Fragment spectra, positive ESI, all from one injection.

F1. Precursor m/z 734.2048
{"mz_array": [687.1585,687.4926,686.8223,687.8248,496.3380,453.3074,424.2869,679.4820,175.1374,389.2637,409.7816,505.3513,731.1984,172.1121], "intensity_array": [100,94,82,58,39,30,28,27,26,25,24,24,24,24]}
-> By mass alone: 172.1121 C12H14N+. RT 11.0 min.

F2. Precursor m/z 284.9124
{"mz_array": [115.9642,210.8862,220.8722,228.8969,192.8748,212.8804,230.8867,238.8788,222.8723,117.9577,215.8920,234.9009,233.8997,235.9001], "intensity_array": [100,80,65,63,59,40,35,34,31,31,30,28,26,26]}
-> Reads as inorganic or metal-containing ion. Estimated probability 0.80. RT 13.6 min.

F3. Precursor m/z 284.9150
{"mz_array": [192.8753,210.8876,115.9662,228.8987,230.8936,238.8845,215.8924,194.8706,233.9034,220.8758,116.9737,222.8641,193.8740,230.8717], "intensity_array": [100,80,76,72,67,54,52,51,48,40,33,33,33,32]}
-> Reads as inorganic or metal-containing ion. A better scan would help confirm this. Estimated probability 0.75. RT 13.6 min.

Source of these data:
Species: Mus musculus
Mass spectrometer: maXis
Treatment: drinking water only (control)
Treatment stage: Treatment
Time: day of treatment: d3
Material: feces
Method: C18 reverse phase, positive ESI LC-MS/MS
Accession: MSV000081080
